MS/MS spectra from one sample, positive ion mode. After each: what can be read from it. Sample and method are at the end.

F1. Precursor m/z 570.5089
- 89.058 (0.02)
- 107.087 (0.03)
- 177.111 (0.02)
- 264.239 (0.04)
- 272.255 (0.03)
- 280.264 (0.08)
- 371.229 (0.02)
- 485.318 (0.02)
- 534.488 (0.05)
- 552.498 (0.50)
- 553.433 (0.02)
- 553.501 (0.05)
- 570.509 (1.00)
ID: Tentatively the lipid Cer 34:1;O4 (C34H67NO5, [M+H]+). Retention 403 s.
Peak assignments: 280.264 C18H34NO+ | 534.488 C34H64NO3+ (loss of 2 H2O) | 552.498 C34H66NO4+ (loss of H2O) | 570.509 C34H68NO5+ (precursor)

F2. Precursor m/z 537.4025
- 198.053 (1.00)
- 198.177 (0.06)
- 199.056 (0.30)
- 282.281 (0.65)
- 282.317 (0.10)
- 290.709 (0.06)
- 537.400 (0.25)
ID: Best ion formula, uncertain: C27H58N2O6P+. A better scan would help confirm this. Retention 410 s.
Peak assignments: 198.053 C5H13NO5P+ | 537.400 C27H58N2O6P+ (precursor)

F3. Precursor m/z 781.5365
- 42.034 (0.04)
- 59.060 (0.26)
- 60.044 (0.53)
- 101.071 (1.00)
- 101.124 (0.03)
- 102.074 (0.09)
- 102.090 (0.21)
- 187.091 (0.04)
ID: Low-mass fragments fit 101.071 C4H9N2O+, 60.044 C2H6NO+, 59.060 C2H7N2+. Retention 427 s.

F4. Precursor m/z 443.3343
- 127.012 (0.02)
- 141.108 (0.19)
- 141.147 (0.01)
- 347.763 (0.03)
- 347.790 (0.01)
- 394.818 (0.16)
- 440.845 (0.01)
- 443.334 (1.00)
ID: Best ion formula, uncertain: C23H48NaO6+. A better scan would help confirm this. Retention 413 s.

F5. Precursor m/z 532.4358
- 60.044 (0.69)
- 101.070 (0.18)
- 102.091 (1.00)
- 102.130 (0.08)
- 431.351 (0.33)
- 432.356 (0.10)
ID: Low-mass fragments fit 101.070 C4H9N2O+, 60.044 C2H6NO+. Retention 420 s.

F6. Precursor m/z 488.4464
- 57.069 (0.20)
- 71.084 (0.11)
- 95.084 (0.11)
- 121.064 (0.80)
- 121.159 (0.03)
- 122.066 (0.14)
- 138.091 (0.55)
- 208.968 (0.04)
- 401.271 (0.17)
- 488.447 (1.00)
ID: [M+H]+ of C32H57NO2; a weak lead is N-Tetracosanoyltyramine, CCCCCCCCCCCCCCCCCCCCCCCC(=O)NCCc1ccc(O)cc1 or something close to it. Class: Phenols. A better scan would help confirm this. Retention 436 s.
Peak assignments: 57.069 C4H9+ | 121.064 C8H9O+ | 138.091 C8H12NO+ | 488.447 C32H58NO2+ (precursor)
Chance of each structure for C32H57NO2 [M+H]+: 0.60 N-Tetracosanoyltyramine, CCCCCCCCCCCCCCCCCCCCCCCC(=O)NCCc1ccc(O)cc1 | 0.40 other

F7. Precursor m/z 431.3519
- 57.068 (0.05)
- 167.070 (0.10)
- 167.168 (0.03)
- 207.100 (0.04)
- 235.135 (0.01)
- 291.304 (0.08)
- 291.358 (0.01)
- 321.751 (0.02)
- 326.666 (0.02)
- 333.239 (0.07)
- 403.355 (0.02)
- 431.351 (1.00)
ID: Best ion formula, uncertain: C28H47O3+. Retention 420 s.
Peak assignments: 167.070 C9H11O3+ | 207.100 C12H15O3+ | 291.304 C21H39+ (loss of C7H8O3) | 333.239 C21H33O3+ (loss of C7H14) | 403.355 C27H47O2+ (loss of CO) | 431.351 C28H47O3+ (precursor)

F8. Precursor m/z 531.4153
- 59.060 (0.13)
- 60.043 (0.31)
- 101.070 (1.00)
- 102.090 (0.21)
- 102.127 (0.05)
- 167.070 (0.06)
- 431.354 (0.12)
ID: Low-mass fragments fit 101.070 C4H9N2O+, 60.043 C2H6NO+, 59.060 C2H7N2+. Retention 419 s.

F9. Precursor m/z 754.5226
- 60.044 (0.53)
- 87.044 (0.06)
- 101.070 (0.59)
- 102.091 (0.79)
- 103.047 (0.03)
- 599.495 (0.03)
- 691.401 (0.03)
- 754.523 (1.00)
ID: Low-mass fragments fit 101.070 C4H9N2O+, 87.044 C4H7O2+, 60.044 C2H6NO+. Retention 403 s.

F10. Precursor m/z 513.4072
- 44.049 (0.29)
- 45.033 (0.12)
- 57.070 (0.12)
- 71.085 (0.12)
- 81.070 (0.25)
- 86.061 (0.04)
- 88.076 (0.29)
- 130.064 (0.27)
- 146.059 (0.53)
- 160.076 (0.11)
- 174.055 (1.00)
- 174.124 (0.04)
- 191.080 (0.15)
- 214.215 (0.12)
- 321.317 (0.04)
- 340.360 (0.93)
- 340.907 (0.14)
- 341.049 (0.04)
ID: Ion C32H53N2O3+, likely [M+H]+ of C32H52N2O3; structure open. A better scan would help confirm this. Retention 423 s.
Peak assignments: 44.049 C2H6N+ | 45.033 C2H5O+ | 57.070 C4H9+ | 71.085 C5H11+ | 81.070 C6H9+ | 86.061 C4H8NO+ | 88.076 C4H10NO+ | 130.064 C9H8N+ | 146.059 C9H8NO+ | 160.076 C10H10NO+ | 174.055 C10H8NO2+ | 191.080 C10H11N2O2+ | 214.215 C13H28NO+

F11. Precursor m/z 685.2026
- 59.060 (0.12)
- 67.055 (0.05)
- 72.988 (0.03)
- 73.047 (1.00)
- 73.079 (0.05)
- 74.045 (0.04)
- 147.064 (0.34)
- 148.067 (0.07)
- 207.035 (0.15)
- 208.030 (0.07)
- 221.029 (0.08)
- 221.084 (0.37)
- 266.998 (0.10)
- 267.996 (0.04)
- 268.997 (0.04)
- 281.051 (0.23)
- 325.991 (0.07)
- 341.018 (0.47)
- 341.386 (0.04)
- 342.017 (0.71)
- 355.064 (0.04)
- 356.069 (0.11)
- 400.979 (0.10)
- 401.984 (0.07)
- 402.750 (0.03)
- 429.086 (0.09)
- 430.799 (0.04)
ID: Reads as siloxane background ion. Retention 407 s.

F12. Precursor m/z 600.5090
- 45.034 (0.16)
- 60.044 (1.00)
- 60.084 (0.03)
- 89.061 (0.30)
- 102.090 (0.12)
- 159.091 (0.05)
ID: Low-mass fragments fit 159.091 C10H11N2+, 60.044 C2H6NO+, 45.034 C2H5O+. Retention 406 s.

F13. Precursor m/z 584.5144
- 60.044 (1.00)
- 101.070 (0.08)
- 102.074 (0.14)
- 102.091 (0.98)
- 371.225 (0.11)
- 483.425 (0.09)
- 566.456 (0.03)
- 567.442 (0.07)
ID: Formula candidates: C37H66N3O2+ (57% of fragment height). Low-mass fragments fit 101.070 C4H9N2O+, 60.044 C2H6NO+. Retention 424 s.

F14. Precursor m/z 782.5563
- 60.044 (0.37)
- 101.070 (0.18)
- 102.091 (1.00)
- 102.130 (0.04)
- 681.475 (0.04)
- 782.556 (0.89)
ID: Low-mass fragments fit 101.070 C4H9N2O+, 60.044 C2H6NO+. Retention 428 s.

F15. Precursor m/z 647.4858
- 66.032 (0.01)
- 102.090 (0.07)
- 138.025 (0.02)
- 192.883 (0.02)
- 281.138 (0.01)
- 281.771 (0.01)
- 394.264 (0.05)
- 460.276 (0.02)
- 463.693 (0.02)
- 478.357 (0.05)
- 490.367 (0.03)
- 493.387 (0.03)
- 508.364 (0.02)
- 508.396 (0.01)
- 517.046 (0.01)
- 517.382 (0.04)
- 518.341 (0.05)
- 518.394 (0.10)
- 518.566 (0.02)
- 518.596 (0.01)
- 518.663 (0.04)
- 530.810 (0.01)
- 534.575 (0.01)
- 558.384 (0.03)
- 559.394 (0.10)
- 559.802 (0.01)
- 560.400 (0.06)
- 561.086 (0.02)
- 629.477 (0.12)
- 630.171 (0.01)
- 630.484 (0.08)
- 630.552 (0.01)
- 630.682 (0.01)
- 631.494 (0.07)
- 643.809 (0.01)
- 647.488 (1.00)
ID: Ion C37H68NaO7+, likely [M+Na]+ of C37H68O7; structure open. This ion alone may not settle the call. Retention 414 s.
Peak assignments: 281.138 C15H21O5+ | 517.382 C30H54NaO5+ (loss of C7H14O2) | 559.394 C32H56NaO6+ (loss of C5H12O) | 560.400 C32H57NaO6+• | 629.477 C37H66NaO6+ (loss of H2O) | 630.484 C37H67NaO6+• | 647.488 C37H68NaO7+ (precursor)

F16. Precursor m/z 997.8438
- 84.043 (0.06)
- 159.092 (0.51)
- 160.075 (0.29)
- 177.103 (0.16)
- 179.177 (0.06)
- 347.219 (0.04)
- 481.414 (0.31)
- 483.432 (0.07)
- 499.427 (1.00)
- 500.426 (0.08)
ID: Best ion formula, uncertain: C64H109N4O4+. This ion alone may not settle the call. Retention 426 s.
Peak assignments: 159.092 C10H11N2+ | 160.075 C10H10NO+ | 481.414 C32H53N2O+ | 483.432 C32H55N2O+ | 500.426 C36H54N+

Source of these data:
Species: Thapsia garganica
Preparation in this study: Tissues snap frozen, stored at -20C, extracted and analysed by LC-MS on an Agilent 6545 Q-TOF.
Data set: Thapsia Chemical Defense
